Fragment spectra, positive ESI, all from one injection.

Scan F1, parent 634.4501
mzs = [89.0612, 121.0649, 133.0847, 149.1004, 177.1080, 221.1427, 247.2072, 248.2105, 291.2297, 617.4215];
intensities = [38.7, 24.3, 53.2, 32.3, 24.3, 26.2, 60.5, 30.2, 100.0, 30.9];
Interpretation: Ion formula C33H64NO10+; adduct and structure open. Some main peaks are unassigned, so the spectrum may be mixed. Retention 431 s.

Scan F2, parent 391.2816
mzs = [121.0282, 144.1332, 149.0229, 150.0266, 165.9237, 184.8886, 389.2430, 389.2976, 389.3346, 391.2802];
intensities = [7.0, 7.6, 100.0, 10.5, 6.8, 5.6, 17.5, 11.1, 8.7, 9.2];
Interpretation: Tentative composition C22H40NaO4+. Retention 555 s.

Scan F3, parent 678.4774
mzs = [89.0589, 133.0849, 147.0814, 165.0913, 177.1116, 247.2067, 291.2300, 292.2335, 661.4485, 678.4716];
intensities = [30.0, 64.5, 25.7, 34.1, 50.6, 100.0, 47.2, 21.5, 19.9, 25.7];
ion = ["C4H9O2+", "C6H13O3+", "", "C10H13O2+", "C8H17O4+", "C17H27O+", "C19H31O2+", "", "C35H65O11+ (NH3 lost)", "C35H68NO11+ (precursor)"]
Interpretation: C35H68NO11+; most likely C35H64O11 as [M+NH4]+. No structure assigned. Estimated probability 0.74. Retention 429 s.
Chance of each structure for C35H64O11 [M+NH4]+: CCCCCCCCCc1ccc(OCCOCCOCCOCCOCCOCCOCCOCCOCCOCCO)cc1 (0.26); CCCCCCC(C)(C)c1ccc(OCCOCCOCCOCCOCCOCCOCCOCCOCCOCCO)cc1 (0.16); CC(C)CC(C)CC(C)c1ccc(OCCOCCOCCOCCOCCOCCOCCOCCOCCOCCO)cc1 (0.04); none of these (0.54)

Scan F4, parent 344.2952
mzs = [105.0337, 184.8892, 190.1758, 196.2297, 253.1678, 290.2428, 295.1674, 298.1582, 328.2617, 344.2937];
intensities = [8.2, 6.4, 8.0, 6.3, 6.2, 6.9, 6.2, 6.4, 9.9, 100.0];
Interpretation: Tentative composition C23H38NO+. Retention 574 s.

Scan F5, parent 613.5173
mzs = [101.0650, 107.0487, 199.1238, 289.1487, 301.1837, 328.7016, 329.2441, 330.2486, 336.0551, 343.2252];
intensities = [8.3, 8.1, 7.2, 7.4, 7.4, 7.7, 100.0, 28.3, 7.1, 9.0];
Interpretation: Tentative composition C40H69O4+. Some main peaks are unassigned, so the spectrum may be mixed. Retention 543 s.

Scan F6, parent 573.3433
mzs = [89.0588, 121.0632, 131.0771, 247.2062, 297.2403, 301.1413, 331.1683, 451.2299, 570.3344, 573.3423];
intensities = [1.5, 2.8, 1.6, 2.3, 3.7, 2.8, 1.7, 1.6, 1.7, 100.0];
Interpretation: Small ions: 89.0588 C4H9O2+. Commonly read as 89.0588 (polyethylene glycol unit), though other structures fit. No confident formula. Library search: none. Retention 422 s.

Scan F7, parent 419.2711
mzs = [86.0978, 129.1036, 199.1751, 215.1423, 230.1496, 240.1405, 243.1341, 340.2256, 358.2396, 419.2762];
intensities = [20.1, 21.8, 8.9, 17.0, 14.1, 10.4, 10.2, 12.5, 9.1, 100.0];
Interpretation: No confident formula. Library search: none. Retention 434 s.

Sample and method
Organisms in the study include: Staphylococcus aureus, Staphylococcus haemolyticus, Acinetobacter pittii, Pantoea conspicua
Instrument: maXis
Study design: Bacterial isolates from the International Space Station were extracted with 50% methanol and profiled by C18 LC-MS/MS in positive mode. The study pairs metabolomic data with metagenomes of each isolate. Runs include isolate samples, solvent and resuspension buffer blanks.
Preparation in this study: 50% MeOH extraction of bacterial isolates; C18 reversed-phase UHPLC, Bruker maXis Impact QTOF, positive mode LC-MS/MS, 5 uL injection.
Run details: method: C18 reversed phase, positive mode, maXis Impact; material: bacterial isolate extract; extract: 50% methanol
Dataset: Metabolome vs Metagenome Project
Accession: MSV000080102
